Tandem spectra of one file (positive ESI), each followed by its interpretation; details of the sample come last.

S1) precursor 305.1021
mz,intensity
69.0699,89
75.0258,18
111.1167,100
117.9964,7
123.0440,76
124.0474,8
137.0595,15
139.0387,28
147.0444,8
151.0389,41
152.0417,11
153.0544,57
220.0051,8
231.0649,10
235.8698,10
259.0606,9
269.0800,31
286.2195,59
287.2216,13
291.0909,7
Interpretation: Composition C16H17O6+; not identified further. Elutes at 433 s.
Annotated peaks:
- 269.0800 = C16H13O4+ (2 H2O lost)
- 259.0606 = C14H11O5+ (C2H6O lost)
- 231.0649 = C13H11O4+ (C3H6O2 lost)
- 153.0544 = C8H9O3+ (C8H8O3 lost)
- 151.0389 = C8H7O3+ (C8H10O3 lost)
- 147.0444 = C9H7O2+ (C7H10O4 lost)
- 139.0387 = C7H7O3+ (C9H10O3 lost)
- 137.0595 = C8H9O2+ (C8H8O4 lost)
- 123.0440 = C7H7O2+ (C9H10O4 lost)
- 69.0699 = C5H9+

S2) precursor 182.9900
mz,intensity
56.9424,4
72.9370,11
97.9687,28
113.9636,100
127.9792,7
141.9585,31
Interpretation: Likely inorganic or metal-containing ion. Elutes at 437 s.

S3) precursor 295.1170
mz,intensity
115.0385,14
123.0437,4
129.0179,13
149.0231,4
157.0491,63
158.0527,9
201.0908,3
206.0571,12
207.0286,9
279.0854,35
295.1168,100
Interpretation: Ion formula probably C15H19O6+. A better scan would help confirm this. Elutes at 428 s.
Annotated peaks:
- 295.1168 = precursor
- 279.0854 = C14H15O6+ (CH4 lost)
- 207.0286 = C10H7O5+ (C5H12O lost)
- 201.0908 = C13H13O2+ (C2H6O4 lost)
- 157.0491 = C7H9O4+ (C8H10O2 lost)
- 149.0231 = C8H5O3+ (C7H14O3 lost)
- 129.0179 = C5H5O4+ (C10H14O2 lost)
- 123.0437 = C7H7O2+ (C8H12O4 lost)
- 115.0385 = C5H7O3+ (C10H12O3 lost)

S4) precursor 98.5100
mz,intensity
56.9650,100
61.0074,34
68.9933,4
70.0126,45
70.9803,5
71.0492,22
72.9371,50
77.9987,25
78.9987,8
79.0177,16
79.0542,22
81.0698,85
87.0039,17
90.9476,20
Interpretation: No formula scored well. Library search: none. Elutes at 437 s.

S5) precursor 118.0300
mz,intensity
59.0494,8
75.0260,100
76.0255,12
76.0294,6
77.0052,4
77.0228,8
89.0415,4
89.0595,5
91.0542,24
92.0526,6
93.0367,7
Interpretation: Ion formula probably C4H8NOS+. Elutes at 441 s.
Annotated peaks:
- 77.0052 = C2H5OS+ (C2H3N lost)
- 75.0260 = C3H7S+ (HNCO lost)
- 59.0494 = C3H7O+ (CHNS lost)

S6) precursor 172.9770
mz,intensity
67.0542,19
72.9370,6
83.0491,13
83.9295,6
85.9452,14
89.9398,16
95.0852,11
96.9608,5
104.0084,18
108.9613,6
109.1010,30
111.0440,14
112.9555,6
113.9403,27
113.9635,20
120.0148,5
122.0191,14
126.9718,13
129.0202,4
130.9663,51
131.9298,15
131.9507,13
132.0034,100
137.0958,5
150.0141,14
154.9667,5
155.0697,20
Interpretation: Probably not a sample metabolite as such: iron adduct ion, FeC4H7NO3+. Elutes at 429 s.

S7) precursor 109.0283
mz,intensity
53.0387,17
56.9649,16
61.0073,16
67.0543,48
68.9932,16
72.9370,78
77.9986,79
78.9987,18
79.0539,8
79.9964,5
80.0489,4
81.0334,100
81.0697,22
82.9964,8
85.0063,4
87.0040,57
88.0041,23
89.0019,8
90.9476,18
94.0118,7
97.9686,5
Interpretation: Composition C6H5O2+; not identified further. Much of the strong signal is not assigned to this ion. Elutes at 432 s.

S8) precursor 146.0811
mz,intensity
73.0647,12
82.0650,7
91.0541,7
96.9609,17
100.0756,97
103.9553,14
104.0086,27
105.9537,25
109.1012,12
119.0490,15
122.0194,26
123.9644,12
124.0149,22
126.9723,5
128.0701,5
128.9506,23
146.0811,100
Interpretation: Likely formula C6H11NO3 ([M+H]+, ion C6H12NO3+). Elutes at 437 s.

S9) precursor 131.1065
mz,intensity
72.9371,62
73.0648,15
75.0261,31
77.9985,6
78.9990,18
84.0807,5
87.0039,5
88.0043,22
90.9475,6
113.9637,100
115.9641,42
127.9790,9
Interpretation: Likely formula C7H14O2 ([M+H]+, ion C7H15O2+). Much of the strong signal is not assigned to this ion. Elutes at 443 s.

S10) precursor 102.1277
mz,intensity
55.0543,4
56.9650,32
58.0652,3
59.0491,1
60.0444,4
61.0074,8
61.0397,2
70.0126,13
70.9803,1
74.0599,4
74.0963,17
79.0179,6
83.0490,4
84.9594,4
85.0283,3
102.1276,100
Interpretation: Composition C6H16N+; not identified further. Elutes at 437 s.

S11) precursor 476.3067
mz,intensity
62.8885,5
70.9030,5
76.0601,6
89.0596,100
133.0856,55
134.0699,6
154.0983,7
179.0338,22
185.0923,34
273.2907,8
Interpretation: Likely decaethylene glycol, OCCOCCOCCOCCOCCOCCOCCOCCOCCOCCO (C20H42O11, [M+NH4]+). Class: Organooxygen compounds. Elutes at 435 s.
Chance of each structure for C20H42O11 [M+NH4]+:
- decaethylene glycol, OCCOCCOCCOCCOCCOCCOCCOCCOCCOCCO: 0.85
- COC(COCCOCCOCCOCCOCCOCCOCCOCCO)OC: 0.04
- not listed: 0.11
Annotated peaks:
- 179.0338 = C9H7O4+
- 133.0856 = C6H13O3+
- 89.0596 = C4H9O2+

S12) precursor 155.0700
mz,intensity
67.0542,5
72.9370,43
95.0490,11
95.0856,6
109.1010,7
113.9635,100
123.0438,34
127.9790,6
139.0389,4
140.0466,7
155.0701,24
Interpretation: Likely formula C8H10O3 ([M+H]+, ion C8H11O3+). Much of the strong signal is not assigned to this ion. Elutes at 441 s.

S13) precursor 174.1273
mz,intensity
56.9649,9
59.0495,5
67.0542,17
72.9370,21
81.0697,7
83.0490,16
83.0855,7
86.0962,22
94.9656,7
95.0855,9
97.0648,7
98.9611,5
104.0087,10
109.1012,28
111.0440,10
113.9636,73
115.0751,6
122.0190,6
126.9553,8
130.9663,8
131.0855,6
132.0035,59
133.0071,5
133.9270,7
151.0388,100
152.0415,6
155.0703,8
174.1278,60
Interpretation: Ion formula probably C12H16N+. This spectrum alone may not be enough to confirm it. Much of the strong signal is not assigned to this ion. Elutes at 434 s.

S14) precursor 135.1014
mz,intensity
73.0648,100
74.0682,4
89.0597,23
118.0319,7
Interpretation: Likely 2-(2-Ethoxyethoxy)ethanol, CCOCCOCCO (C6H14O3, [M+H]+). Elutes at 433 s.
Chance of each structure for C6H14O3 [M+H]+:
- 2-(2-Ethoxyethoxy)ethanol, CCOCCOCCO: 0.80
- not listed: 0.20
Annotated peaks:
- 89.0597 = C4H9O2+ (C2H6O lost)
- 73.0648 = C4H9O+ (C2H6O2 lost)

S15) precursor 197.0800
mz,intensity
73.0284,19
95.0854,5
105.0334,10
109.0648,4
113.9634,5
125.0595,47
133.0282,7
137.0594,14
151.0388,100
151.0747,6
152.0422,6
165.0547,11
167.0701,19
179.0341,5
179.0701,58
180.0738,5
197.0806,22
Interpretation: Tentatively beta-Hydroxypropiovanillone, COc1cc(C(=O)CCO)ccc1O (C10H12O4, [M+H]+). Elutes at 432 s.
Chance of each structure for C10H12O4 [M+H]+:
- beta-Hydroxypropiovanillone, COc1cc(C(=O)CCO)ccc1O: 0.62
- 2,4'-dihydroxy-3'-methoxypropiophenone, COc1cc(C(=O)C(C)O)ccc1O: 0.03
- not listed: 0.35
Annotated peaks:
- 197.0806 = precursor
- 179.0701 = C10H11O3+ (H2O lost)
- 167.0701 = C9H11O3+ (CH2O lost)
- 165.0547 = C9H9O3+ (CH4O lost)
- 151.0747 = C9H11O2+ (CH2O2 lost)
- 151.0388 = C8H7O3+ (C2H6O lost)
- 137.0594 = C8H9O2+ (C2H4O2 lost)
- 133.0282 = C8H5O2+ (C2H8O2 lost)
- 125.0595 = C7H9O2+ (C3H4O2 lost)
- 109.0648 = C7H9O+ (C3H4O3 lost)
- 105.0334 = C7H5O+ (C3H8O3 lost)
- 95.0854 = C7H11+ (C3H2O4 lost)
- 73.0284 = C3H5O2+ (C7H8O2 lost)

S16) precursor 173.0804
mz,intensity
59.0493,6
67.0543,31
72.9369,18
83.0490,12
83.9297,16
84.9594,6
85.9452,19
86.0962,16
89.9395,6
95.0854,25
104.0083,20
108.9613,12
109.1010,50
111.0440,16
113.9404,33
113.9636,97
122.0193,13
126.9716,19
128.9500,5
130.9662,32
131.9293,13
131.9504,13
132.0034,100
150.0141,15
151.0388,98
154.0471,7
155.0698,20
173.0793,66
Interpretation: Losses from the precursor: H2O to 155.0698. Low-mass fragments fit 95.0854 C7H11+, 67.0543 C5H7+, 59.0493 C3H7O+. No formula scored well. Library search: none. Elutes at 435 s.

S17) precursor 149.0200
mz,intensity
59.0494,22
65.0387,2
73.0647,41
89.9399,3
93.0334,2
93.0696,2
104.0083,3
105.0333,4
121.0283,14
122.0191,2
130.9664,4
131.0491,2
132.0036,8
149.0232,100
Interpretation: Low-mass fragments fit 65.0387 C5H5+. No formula scored well. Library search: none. Elutes at 440 s.

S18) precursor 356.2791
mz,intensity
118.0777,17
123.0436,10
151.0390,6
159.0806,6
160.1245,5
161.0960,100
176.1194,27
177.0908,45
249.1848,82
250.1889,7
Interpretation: Tentatively 1,4-bis(2-tert-butylperoxypropan-2-yl)benzene, CC(C)(C)OOC(C)(C)c1ccc(C(C)(C)OOC(C)(C)C)cc1 (C20H34O4, [M+NH4]+). Elutes at 442 s.
Chance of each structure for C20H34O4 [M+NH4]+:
- 1,4-bis(2-tert-butylperoxypropan-2-yl)benzene, CC(C)(C)OOC(C)(C)c1ccc(C(C)(C)OOC(C)(C)C)cc1: 0.57
- not listed: 0.43
Annotated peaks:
- 177.0908 = C11H13O2+ (C9H25NO2 lost)
- 161.0960 = C11H13O+ (C9H25NO3 lost)
- 159.0806 = C11H11O+ (C9H27NO3 lost)
- 151.0390 = C8H7O3+
- 123.0436 = C7H7O2+

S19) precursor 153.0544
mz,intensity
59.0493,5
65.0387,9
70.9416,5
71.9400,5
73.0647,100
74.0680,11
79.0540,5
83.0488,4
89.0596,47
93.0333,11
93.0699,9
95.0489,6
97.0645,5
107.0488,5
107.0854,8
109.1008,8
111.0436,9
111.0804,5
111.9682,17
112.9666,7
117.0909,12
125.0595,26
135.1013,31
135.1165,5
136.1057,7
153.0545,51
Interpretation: Composition C8H9O3+; not identified further. Elutes at 429 s.

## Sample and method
Listed for the study as a whole: Bacteria, Fungi
MS platform: Q Exactive Plus
Method: reverse phase LC-MS/MS, Q Exactive Plus
Extract: 50% methanol soak
Material: wood shavings extract
Study: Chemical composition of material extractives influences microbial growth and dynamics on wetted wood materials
Keywords: metabolomics, built environment, wood
